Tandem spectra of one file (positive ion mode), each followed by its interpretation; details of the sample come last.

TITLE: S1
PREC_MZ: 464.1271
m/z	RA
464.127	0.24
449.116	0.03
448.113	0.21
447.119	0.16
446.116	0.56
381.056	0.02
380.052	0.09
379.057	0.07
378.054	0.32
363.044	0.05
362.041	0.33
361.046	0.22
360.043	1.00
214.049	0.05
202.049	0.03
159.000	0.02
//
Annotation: Best ion formula, uncertain: C23H24ClFNO6+. A better scan would help confirm this. Observed at 5.4 min.

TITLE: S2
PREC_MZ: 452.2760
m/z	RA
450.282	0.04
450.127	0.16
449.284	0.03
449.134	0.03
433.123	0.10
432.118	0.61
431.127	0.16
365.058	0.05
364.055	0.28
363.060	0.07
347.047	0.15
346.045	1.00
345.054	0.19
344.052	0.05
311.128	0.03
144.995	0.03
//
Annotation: Ion formula C21H43NO7P+; adduct and structure open. A better scan would help confirm this. Some main peaks are unassigned, so the spectrum may be mixed. Observed at 6.0 min.

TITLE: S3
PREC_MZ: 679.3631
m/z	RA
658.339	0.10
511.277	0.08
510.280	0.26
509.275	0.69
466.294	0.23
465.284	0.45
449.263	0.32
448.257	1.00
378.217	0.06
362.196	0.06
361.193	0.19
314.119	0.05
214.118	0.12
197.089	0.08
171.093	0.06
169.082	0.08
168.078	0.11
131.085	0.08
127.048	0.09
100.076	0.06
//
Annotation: Tentatively CC(C)c1nc(CN(C)C(=O)NC(CCN2CCOCC2)C(=O)NC(CCC(Cc2ccccc2)NC(=O)O)Cc2ccccc2)cs1 or a related isomer (C36H50N6O5S, [M+H]+). Observed at 5.2 min.
Peak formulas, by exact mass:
- m/z 314.119 C18H20NO2S+
- m/z 214.118 C9H16N3O3+
- m/z 171.093 C8H15N2S+
- m/z 131.085 C10H11+
- m/z 100.076 C5H10NO+
Structure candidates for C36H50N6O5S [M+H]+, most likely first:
- CC(C)c1nc(CN(C)C(=O)NC(CCN2CCOCC2)C(=O)NC(CCC(Cc2ccccc2)NC(=O)O)Cc2ccccc2)cs1 (0.39)
- other (0.61)

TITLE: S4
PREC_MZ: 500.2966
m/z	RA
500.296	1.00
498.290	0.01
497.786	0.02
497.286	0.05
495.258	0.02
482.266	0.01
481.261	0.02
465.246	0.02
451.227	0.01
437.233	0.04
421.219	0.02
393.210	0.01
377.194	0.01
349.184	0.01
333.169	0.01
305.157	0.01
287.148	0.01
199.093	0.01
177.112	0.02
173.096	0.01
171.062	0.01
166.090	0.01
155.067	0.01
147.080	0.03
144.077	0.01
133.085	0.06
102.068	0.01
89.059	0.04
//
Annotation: Fragments with one fitting formula: 133.085 C6H13O3+, 89.059 C4H9O2+. No confident formula. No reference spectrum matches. Observed at 6.1 min.

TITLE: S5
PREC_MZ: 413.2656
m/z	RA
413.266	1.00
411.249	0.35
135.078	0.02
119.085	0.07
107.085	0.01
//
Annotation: Ion formula C24H38NaO4+; adduct and structure open. Observed at 5.6 min.

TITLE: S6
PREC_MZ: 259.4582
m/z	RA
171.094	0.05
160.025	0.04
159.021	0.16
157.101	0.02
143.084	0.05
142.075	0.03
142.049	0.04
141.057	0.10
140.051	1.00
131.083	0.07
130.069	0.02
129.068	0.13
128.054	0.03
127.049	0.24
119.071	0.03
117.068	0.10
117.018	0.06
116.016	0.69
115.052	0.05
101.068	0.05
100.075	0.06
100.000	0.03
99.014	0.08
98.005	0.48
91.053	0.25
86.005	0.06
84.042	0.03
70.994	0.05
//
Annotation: No confident formula. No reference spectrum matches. Observed at 5.2 min.

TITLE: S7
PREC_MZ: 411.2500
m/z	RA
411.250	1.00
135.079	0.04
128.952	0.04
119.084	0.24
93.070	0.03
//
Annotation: Best ion formula, uncertain: C24H36NaO4+. Observed at 5.7 min.
Peak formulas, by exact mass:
- m/z 411.250 precursor
- m/z 135.079 C9H11O+
- m/z 119.084 C9H11+
- m/z 93.070 C7H9+

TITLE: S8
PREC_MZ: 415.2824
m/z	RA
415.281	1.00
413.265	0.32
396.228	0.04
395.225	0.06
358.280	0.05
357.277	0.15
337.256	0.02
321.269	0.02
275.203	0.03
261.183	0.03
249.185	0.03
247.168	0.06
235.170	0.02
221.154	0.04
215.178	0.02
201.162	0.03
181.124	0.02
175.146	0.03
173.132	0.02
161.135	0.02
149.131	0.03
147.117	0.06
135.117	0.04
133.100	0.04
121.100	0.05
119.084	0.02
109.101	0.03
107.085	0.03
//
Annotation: Ion formula C24H40NaO4+; adduct and structure open. Observed at 5.9 min.

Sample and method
Organism: Homo sapiens
MS platform: maXis
Preparation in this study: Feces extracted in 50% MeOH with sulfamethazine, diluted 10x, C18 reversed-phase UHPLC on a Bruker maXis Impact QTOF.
Treatment: with buffer
Material: feces
Clinical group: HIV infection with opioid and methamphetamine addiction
Method: C18 RP-UHPLC, Bruker maXis Impact
Extract: 50% methanol
Dataset: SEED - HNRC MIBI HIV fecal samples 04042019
Tags: CMI, SEED, HIV, fecal, Human
